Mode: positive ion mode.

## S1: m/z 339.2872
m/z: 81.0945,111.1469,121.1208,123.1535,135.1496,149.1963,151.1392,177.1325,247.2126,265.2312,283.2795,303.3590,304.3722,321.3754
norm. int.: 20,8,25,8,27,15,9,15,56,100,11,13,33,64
Composition C21H39O3+; not identified further. A better scan would help confirm this. Some main peaks are unassigned, so the spectrum may be mixed. RT = 4839 s

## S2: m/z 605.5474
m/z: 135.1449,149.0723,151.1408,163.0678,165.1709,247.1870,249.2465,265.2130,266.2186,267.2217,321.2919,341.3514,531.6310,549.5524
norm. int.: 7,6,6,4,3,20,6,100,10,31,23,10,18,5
Best ion formula, uncertain: C39H73O4+. Some main peaks are unassigned, so the spectrum may be mixed. RT = 4855 s

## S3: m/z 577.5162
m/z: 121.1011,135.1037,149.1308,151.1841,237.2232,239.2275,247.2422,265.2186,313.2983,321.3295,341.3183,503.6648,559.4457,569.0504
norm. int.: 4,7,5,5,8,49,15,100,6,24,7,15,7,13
Best ion formula, uncertain: C37H69O4+. RT = 4857 s

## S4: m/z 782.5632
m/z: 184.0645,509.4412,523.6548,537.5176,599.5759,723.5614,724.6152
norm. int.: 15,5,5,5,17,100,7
Best ion formula, uncertain: C44H81NO8P+. RT = 4863 s

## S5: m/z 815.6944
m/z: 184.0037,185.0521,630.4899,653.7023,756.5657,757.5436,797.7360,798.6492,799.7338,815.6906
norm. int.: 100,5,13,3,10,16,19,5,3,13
Best ion formula, uncertain: C47H96N2O6P+. A better scan would help confirm this. RT = 4883 s

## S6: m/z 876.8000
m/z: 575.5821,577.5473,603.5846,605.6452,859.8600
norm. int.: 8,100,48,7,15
Best ion formula, uncertain: C55H106NO6+. A better scan would help confirm this. RT = 4885 s

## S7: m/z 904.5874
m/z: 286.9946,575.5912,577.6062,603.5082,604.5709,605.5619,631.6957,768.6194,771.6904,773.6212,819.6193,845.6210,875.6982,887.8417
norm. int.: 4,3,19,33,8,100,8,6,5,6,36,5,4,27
A weak lead: PI 38:4, C47H83O13P, [M+NH4]+. (p = 0.56). RT = 4889 s.
Fragment ions: 603.5082 C35H72O5P+

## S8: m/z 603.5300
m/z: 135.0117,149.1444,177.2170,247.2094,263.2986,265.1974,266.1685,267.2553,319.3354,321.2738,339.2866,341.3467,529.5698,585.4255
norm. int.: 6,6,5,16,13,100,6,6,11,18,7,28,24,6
Composition C39H71O4+; not identified further. A better scan would help confirm this. RT = 4898 s

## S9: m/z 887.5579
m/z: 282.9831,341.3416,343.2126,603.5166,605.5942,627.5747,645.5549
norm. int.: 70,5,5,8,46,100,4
Best ion formula, uncertain: C47H84O13P+. A better scan would help confirm this. RT = 4900 s

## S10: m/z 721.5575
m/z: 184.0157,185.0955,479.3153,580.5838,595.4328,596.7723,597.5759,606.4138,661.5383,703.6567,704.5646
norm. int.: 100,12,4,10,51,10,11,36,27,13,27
A weak lead: SM 37:4;O2, C42H79N2O6P, [M+H-H2O]+. A better scan would help confirm this. (p = 0.56). RT = 4901 s.
Fragment ions: 184.0157 C7H7NO3P+; 185.0955 C13H13O+; 595.4328 C34H62NO5P+•; 661.5383 C40H74N2O3P+ loss of C2H4O2

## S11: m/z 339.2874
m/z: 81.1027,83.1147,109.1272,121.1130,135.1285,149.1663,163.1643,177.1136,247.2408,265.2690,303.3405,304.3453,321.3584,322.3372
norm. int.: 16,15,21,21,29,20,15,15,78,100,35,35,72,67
Composition C21H39O3+; not identified further. A better scan would help confirm this. Some main peaks are unassigned, so the spectrum may be mixed. RT = 4903 s

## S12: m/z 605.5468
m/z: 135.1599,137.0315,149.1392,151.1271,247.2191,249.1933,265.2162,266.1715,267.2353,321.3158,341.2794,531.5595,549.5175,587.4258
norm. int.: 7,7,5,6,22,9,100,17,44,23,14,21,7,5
Best ion formula, uncertain: C39H73O4+. RT = 4919 s

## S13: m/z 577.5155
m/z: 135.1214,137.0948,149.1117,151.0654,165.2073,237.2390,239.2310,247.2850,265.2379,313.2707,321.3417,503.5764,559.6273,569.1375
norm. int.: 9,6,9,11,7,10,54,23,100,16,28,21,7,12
Best ion formula, uncertain: C37H69O4+. Some main peaks are unassigned, so the spectrum may be mixed. RT = 4921 s

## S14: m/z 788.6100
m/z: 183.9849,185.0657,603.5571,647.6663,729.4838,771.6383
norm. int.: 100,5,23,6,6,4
Best ion formula, uncertain: C44H87NO8P+. Some main peaks are unassigned, so the spectrum may be mixed. RT = 4944 s

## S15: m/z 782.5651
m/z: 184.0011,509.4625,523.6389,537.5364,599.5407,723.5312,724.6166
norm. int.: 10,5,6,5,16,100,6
Likely the lipid PC 34:1 (C42H82NO8P, [M+Na]+). A better scan would help confirm this. (p = 0.87). RT = 4947 s.
Fragment ions: 723.5312 C42H76O7P+ loss of H6NNaO

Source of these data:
Organism: Homo sapiens
Mass spectrometer: LTQ Orbitrap Velos
Preparation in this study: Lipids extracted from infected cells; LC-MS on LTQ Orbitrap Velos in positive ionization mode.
Sample: dose: MOI 5; treatment: icSARS-CoV infection; method: lipidomics, positive ionization, LTQ Orbitrap Velos; material: cells; strain: 2B4; time: 48 h post-infection
Title: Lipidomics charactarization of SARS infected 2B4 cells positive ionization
Tags: proteomics
